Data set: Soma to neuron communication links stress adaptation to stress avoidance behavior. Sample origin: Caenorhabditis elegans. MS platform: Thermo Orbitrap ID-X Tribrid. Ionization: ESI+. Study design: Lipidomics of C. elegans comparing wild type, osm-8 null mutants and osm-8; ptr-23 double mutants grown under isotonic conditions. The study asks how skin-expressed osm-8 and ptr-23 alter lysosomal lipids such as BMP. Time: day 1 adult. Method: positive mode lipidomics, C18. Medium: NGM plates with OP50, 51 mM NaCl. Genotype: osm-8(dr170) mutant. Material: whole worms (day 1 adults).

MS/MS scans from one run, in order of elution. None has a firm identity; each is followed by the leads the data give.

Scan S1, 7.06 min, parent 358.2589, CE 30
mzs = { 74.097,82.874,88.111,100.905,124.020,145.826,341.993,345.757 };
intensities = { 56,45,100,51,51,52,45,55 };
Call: Ion formula probably C19H36NO5+. A better scan would help confirm this. Much of the strong signal is not assigned to this ion. The spectrum may be mixed.

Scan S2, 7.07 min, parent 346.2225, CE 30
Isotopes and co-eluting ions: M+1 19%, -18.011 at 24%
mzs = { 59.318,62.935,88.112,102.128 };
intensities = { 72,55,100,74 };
annotation = ["","","C5H14N+","C6H16N+"]
Call: Ion formula probably C17H32NO6+. A better scan would help confirm this.

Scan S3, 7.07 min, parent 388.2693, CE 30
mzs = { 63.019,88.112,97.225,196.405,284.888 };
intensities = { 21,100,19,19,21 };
annotation = ["","C5H14N+","","",""]
Call: Ion formula probably C20H38NO6+. A better scan would help confirm this. The spectrum may be mixed.

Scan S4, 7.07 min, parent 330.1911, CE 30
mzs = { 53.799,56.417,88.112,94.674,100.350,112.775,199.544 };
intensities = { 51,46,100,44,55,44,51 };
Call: Ion formula probably C16H28NO6+. A better scan would help confirm this. Much of the strong signal is not assigned to this ion. The spectrum may be mixed.

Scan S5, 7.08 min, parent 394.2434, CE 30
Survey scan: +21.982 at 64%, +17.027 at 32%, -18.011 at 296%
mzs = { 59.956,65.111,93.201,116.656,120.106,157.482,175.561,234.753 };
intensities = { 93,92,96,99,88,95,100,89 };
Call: Ion formula probably C18H36NO8+. This ion alone may not settle the call. Much of the strong signal is not assigned to this ion.

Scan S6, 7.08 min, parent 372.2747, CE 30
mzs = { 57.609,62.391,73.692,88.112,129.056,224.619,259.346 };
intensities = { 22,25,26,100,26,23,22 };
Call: The ion is C20H38NO5+. A better scan would help confirm this. The spectrum may be mixed.

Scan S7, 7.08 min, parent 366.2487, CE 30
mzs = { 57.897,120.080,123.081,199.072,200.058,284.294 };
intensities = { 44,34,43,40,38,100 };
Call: Ion formula probably C17H36NO7+. This ion alone may not settle the call. The spectrum may be mixed.

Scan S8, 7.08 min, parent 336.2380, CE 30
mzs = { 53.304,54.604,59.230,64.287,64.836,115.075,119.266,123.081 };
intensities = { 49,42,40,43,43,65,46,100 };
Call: The ion is C16H34NO6+. A better scan would help confirm this. Much of the strong signal is not assigned to this ion. The spectrum may be mixed.

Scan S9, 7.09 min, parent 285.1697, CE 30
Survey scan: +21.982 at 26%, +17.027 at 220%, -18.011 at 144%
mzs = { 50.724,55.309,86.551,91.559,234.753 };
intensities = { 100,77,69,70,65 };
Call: Ion formula probably C15H25O5+. A better scan would help confirm this. Much of the strong signal is not assigned to this ion.

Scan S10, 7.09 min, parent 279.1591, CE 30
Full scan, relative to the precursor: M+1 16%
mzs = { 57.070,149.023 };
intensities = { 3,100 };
annotation = ["","C8H5O3+"]
Call: C16H23O4+; most likely C16H22O4 as [M+H]+. No structure assigned. Class: Benzene and substituted derivatives.
Structure candidates for C16H22O4 [M+H]+, most likely first: Dibutyl phthalate, CCCCOC(=O)c1ccccc1C(=O)OCCCC 0.30 | Diisobutyl phthalate, CC(C)COC(=O)c1ccccc1C(=O)OCC(C)C 0.13 | something else 0.57

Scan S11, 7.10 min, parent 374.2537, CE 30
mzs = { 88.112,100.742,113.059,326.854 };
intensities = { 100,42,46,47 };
annotation = ["C5H14N+","","C6H9O2+",""]
Call: Ion formula probably C19H36NO6+. The spectrum may be mixed.

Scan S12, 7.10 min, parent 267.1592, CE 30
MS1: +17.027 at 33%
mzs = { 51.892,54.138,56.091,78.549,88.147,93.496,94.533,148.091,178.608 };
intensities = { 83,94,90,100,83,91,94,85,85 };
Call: The ion is C15H23O4+. A better scan would help confirm this. Much of the strong signal is not assigned to this ion.

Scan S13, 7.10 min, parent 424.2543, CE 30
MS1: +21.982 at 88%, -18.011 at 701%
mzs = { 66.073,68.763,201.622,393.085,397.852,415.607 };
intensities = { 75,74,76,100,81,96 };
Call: Ion formula probably C19H38NO9+. This ion alone may not settle the call. Much of the strong signal is not assigned to this ion.

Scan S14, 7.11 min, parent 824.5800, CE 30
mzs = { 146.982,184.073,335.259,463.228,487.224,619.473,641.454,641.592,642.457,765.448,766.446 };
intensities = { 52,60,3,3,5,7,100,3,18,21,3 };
annotation = ["","C5H15NO4P+","","","","","C36H66O7P+","","","",""]
Call: Probably PC 38:5;O, C46H82NO9P, as [M+H]+. A better scan would help confirm this. The spectrum may be mixed.

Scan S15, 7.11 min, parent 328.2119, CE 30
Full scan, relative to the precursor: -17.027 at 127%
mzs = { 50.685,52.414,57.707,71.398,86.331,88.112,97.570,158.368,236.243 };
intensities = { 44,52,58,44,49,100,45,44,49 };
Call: Ion formula probably C17H30NO5+. This ion alone may not settle the call. Much of the strong signal is not assigned to this ion.

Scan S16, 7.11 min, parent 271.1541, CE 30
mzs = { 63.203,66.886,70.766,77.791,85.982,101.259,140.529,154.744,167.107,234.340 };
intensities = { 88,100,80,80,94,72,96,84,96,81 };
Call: Ion formula probably C14H23O5+. This ion alone may not settle the call. Much of the strong signal is not assigned to this ion. The spectrum may be mixed.

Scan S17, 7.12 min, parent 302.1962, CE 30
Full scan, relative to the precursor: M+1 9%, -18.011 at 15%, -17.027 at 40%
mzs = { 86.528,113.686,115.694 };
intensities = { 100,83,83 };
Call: Ion formula probably C15H28NO5+. A better scan would help confirm this. Much of the strong signal is not assigned to this ion.

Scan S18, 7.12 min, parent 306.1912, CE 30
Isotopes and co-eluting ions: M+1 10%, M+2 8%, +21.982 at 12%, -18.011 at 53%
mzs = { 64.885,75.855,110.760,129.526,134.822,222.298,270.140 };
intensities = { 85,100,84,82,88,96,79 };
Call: Ion formula probably C14H28NO6+. A better scan would help confirm this. Much of the strong signal is not assigned to this ion.

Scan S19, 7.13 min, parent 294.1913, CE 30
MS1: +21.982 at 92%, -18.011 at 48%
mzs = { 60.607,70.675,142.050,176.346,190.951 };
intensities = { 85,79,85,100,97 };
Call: Ion formula probably C13H28NO6+. Possibly formed in the source. Much of the strong signal is not assigned to this ion.

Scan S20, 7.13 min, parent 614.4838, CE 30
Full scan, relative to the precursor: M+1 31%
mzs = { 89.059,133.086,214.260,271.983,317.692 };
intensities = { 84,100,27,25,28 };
annotation = ["C4H9O2+","C6H13O3+","","",""]
Call: C31H68NO10+; most likely C31H64O10 as [M+NH4]+. No structure assigned.
Structure candidates for C31H64O10 [M+NH4]+, most likely first: CCCCCCCCCCCCCOCCOCCOCCOCCOCCOCCOCCOCCOCCO 0.26 | something else 0.74

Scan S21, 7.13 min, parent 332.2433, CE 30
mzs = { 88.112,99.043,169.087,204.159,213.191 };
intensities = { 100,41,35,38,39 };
annotation = ["C5H14N+","C5H7O2+","","C10H22NO3+",""]
Call: Ion formula probably C17H34NO5+. A better scan would help confirm this. The spectrum may be mixed.

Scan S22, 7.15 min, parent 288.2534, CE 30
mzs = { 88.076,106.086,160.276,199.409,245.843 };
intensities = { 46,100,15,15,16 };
annotation = ["C4H10NO+","C4H12NO2+","","",""]
Call: [M+H]+ of C16H33NO3; a weak lead is Lauryl diethanolamide, CCCCCCCCCCCC(=O)N(CCO)CCO or something close to it. Class: Fatty Acyls. The spectrum may be mixed.
Structure candidates for C16H33NO3 [M+H]+, most likely first: Lauryl diethanolamide, CCCCCCCCCCCC(=O)N(CCO)CCO 0.32 | something else 0.68

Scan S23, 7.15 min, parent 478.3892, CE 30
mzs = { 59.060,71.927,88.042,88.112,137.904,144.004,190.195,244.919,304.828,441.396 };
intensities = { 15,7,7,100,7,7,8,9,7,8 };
annotation = ["","","","C5H14N+","","","","","",""]
Call: Ion formula probably C29H52NO4+. A better scan would help confirm this. The spectrum may be mixed.

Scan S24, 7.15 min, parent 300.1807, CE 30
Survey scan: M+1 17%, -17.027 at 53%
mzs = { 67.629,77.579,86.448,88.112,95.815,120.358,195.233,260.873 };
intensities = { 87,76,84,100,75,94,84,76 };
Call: Ion formula probably C15H26NO5+. A better scan would help confirm this. Much of the strong signal is not assigned to this ion.

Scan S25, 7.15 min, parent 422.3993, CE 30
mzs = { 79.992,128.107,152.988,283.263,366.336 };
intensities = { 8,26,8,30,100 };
annotation = ["","C7H14NO+","","C18H35O2+","C23H44NO2+ loss of C4H8"]
Call: Ion formula probably C27H52NO2+. A better scan would help confirm this. The spectrum may be mixed.
